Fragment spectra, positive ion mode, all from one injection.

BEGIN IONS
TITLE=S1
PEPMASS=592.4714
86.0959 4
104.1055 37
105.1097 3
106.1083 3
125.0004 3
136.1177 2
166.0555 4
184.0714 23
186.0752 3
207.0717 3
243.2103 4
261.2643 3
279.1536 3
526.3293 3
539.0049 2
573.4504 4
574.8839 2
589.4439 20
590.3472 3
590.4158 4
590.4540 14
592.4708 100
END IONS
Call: Tentative composition C32H67NO6P+. Observed at 10.9 min.
Fragment ions: m/z 592.4708 C32H67NO6P+ precursor; m/z 243.2103 C18H27+; m/z 184.0714 C5H15NO4P+; m/z 104.1055 C5H14NO+; m/z 86.0959 C5H12N+

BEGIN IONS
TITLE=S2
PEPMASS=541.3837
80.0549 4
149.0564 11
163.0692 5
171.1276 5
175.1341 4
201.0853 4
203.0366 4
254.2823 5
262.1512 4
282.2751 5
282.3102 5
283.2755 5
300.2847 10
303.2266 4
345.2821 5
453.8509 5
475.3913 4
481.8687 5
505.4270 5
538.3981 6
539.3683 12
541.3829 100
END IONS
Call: Tentative composition C32H54NaO5+. Another ion of the same compound would help confirm this. Observed at 11.2 min.

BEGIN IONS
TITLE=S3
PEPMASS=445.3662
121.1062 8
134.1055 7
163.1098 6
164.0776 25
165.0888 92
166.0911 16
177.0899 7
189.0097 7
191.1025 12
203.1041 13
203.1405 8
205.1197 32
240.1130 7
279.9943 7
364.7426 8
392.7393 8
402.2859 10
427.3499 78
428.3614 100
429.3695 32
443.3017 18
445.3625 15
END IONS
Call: Ion C29H49O3+, likely [M+H]+ of C29H48O3; structure open. Observed at 11.1 min.
Chance of each structure for C29H48O3 [M+H]+: 0.04 Cc1c(C)c2c(c(C)c1O)CC(=O)C(C)(CCCC(C)CCCC(C)CCCC(C)C)O2; 0.03 Cc1c(C)c2c(c(C)c1O)CCC(C)(CCCC(C)CCCC(C)CCCC(C)C=O)O2 (in silico); 0.03 Cc1c(C)c2c(c(C)c1O)CCC(C)(CCCC(C)CCCC(C)CCCC1(C)CO1)O2 (in silico); 0.90 something else
Fragment ions: m/z 445.3625 C29H49O3+ precursor; m/z 427.3499 C29H47O2+ (H2O lost); m/z 205.1197 C13H17O2+; m/z 203.1405 C14H19O+; m/z 203.1041 C13H15O2+; m/z 177.0899 C11H13O2+; m/z 165.0888 C10H13O2+; m/z 163.1098 C11H15O+

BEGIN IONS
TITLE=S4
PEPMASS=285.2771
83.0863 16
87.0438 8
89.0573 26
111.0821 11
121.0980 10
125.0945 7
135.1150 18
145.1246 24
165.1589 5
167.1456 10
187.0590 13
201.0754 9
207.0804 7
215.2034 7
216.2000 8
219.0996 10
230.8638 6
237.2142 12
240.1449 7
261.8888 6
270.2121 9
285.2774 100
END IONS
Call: Ion C18H37O2+, likely [M+H]+ of C18H36O2; structure open. Observed at 11.2 min.

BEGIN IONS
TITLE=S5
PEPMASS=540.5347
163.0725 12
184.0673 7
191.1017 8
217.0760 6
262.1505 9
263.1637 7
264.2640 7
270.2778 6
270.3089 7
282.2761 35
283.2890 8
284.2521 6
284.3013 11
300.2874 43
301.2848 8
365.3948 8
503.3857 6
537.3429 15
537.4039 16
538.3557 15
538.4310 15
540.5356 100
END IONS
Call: Tentative composition C34H70NO3+. A better scan would help confirm this. Observed at 11.0 min.

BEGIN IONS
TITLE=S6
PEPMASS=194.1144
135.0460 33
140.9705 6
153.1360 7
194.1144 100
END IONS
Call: Tentative composition C11H16NO2+. A better scan would help confirm this. Observed at 10.9 min.

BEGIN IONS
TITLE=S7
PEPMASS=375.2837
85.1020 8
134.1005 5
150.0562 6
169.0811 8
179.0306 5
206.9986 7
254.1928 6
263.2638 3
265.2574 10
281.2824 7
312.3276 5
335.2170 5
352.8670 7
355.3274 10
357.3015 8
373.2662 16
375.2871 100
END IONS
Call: Tentative composition C24H39O3+. A better scan would help confirm this. Observed at 10.9 min.

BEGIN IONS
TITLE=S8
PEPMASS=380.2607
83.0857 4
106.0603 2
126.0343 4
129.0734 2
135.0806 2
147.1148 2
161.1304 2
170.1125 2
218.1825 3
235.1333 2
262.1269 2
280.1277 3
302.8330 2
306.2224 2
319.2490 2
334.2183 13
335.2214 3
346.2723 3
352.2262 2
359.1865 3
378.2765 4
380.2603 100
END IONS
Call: Mass differences fit C2H4 to 352.2262, H2S to 346.2723, C2H6O to 334.2183. Low-mass fragments fit 83.0857 C6H11+. Formula: undetermined. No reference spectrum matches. Observed at 11.0 min.

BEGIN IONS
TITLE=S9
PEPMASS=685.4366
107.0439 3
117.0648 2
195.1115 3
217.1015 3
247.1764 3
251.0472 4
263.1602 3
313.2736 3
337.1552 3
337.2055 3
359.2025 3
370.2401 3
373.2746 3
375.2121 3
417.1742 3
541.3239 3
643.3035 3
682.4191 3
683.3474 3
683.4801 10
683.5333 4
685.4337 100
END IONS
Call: Tentative composition C42H63NaO4P+. Another ion of the same compound would help confirm this. Observed at 11.2 min.

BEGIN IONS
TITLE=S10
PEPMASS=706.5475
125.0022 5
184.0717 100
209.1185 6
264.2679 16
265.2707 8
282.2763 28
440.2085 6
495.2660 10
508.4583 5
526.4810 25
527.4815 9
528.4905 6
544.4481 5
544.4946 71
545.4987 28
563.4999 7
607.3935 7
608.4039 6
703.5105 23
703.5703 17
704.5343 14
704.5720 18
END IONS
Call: Mass differences fit C6H10O5 to 544.4946, C6H12O6 to 526.4810. Formula candidates: C42H77NO5P+ 0.16. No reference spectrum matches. Observed at 11.0 min.

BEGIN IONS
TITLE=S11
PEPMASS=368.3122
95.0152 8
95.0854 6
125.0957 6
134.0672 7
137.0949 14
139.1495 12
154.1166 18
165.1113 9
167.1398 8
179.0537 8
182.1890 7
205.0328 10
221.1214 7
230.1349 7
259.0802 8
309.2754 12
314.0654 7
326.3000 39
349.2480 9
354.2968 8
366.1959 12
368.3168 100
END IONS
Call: Mass differences fit C2H2O to 326.3000. Low-mass fragments fit 95.0854 C7H11+. Formula: undetermined. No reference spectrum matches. Observed at 10.9 min.

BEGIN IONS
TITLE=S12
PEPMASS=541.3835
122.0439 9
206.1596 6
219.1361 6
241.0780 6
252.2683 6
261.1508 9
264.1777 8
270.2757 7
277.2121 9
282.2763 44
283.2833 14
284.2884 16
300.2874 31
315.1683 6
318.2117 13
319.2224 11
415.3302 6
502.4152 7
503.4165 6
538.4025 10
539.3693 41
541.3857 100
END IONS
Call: Tentative composition C34H53O5+. A better scan would help confirm this. Observed at 10.8 min.

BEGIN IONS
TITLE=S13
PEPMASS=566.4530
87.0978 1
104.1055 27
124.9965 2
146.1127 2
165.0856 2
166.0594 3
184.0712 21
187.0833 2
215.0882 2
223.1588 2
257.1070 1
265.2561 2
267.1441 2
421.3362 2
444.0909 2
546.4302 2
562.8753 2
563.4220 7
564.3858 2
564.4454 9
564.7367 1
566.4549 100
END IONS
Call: Probably PC O-22:0, C30H64NO6P, as [M+H]+. Observed at 10.8 min.
Fragment ions: m/z 566.4549 C30H65NO6P+ precursor; m/z 184.0712 C5H15NO4P+; m/z 104.1055 C5H14NO+

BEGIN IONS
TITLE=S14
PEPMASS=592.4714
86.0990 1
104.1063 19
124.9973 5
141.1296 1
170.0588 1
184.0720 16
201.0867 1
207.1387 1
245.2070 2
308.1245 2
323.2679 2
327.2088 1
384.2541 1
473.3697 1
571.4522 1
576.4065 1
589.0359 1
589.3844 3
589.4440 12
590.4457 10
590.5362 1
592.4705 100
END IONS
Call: Tentative composition C32H67NO6P+. Likely class: Glycerophospholipids. Observed at 10.9 min.
Fragment ions: m/z 592.4705 C32H67NO6P+ precursor; m/z 473.3697 C27H54O4P+ (C5H13NO2 lost); m/z 245.2070 C14H29O3+; m/z 201.0867 C6H18O5P+; m/z 124.9973 C2H6O4P+; m/z 104.1063 C5H14NO+

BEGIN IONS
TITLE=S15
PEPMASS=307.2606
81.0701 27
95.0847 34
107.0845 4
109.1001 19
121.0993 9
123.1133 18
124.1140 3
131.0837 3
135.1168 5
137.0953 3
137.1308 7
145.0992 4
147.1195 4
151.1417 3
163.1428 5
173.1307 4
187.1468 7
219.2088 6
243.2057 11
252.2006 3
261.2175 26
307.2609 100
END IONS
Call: Probably FA 18:3 ethyl ester, C20H34O2, as [M+H]+. Observed at 11.1 min.
Fragment ions: m/z 307.2609 C20H35O2+ precursor; m/z 261.2175 C18H29O+ (C2H6O lost); m/z 219.2088 C16H27+ (C4H8O2 lost); m/z 145.0992 C11H13+ (C9H22O2 lost); m/z 137.1308 C10H17+ (C10H18O2 lost); m/z 137.0953 C9H13O+ (C11H22O lost); m/z 135.1168 C10H15+ (C10H20O2 lost); m/z 131.0837 C10H11+ (C10H24O2 lost); m/z 121.0993 C9H13+ (C11H22O2 lost); m/z 109.1001 C8H13+ (C12H22O2 lost); m/z 107.0845 C8H11+; m/z 95.0847 C7H11+; m/z 81.0701 C6H9+

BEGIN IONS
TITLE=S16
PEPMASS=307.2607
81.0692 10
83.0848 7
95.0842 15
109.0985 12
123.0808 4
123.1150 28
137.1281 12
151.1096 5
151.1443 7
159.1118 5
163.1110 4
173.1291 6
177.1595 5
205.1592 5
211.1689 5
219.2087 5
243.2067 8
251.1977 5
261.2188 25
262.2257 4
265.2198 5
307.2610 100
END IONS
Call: Probably FA 18:3 ethyl ester, C20H34O2, as [M+H]+. Observed at 11.2 min.
Fragment ions: m/z 307.2610 C20H35O2+ precursor; m/z 261.2188 C18H29O+ (C2H6O lost); m/z 251.1977 C16H27O2+ (C4H8 lost); m/z 243.2067 C18H27+ (C2H8O2 lost); m/z 219.2087 C16H27+ (C4H8O2 lost); m/z 211.1689 C13H23O2+ (C7H12 lost); m/z 163.1110 C11H15O+ (C9H20O lost); m/z 151.1096 C10H15O+ (C10H20O lost); m/z 123.1150 C9H15+ (C11H20O2 lost); m/z 109.0985 C8H13+ (C12H22O2 lost); m/z 95.0842 C7H11+; m/z 83.0848 C6H11+; m/z 81.0692 C6H9+

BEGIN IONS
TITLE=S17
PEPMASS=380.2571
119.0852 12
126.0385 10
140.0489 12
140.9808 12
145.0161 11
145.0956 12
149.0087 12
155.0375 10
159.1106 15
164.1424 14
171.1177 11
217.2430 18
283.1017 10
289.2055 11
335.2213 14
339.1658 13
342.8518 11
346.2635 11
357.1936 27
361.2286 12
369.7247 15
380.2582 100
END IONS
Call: Low-mass fragments fit 164.1424 C11H18N+, 119.0852 C9H11+. Formula: undetermined. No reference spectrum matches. Observed at 10.9 min.

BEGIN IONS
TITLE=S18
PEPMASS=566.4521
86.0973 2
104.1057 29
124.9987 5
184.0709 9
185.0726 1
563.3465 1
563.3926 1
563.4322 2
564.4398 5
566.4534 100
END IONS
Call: Probably PC O-22:0, C30H64NO6P, as [M+H]+. Observed at 10.8 min.
Fragment ions: m/z 566.4534 C30H65NO6P+ precursor; m/z 184.0709 C5H15NO4P+; m/z 124.9987 C2H6O4P+; m/z 104.1057 C5H14NO+

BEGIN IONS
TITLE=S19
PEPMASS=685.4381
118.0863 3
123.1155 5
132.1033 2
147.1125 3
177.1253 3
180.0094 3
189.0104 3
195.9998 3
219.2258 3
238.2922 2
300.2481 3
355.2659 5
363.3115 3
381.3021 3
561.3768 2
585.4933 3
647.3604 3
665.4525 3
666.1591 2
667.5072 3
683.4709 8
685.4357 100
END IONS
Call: Tentative composition C42H63NaO4P+. Another ion of the same compound would help confirm this. Observed at 11.2 min.

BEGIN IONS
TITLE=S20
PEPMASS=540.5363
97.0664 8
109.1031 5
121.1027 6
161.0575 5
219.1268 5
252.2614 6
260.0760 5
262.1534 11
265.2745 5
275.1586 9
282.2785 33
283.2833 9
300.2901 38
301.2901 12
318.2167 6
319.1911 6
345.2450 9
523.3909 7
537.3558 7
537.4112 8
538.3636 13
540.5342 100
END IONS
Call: Tentative composition C34H70NO3+. A better scan would help confirm this. Observed at 11.0 min.

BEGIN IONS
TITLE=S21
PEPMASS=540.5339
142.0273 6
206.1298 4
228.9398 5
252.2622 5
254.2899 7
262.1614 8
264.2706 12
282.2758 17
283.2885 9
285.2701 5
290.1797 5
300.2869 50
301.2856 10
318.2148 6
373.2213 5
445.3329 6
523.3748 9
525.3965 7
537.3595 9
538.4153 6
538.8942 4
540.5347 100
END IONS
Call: Tentative composition C34H70NO3+. A better scan would help confirm this. Observed at 10.9 min.

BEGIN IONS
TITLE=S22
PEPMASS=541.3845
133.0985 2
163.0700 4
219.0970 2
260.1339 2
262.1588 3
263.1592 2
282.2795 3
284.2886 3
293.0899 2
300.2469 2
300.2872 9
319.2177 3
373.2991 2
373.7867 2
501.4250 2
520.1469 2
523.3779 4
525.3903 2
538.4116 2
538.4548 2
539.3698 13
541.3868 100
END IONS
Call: Tentative composition C32H54NaO5+. Another ion of the same compound would help confirm this. Observed at 11.2 min.

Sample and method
Organism: Mus musculus
Instrument: maXis
Preparation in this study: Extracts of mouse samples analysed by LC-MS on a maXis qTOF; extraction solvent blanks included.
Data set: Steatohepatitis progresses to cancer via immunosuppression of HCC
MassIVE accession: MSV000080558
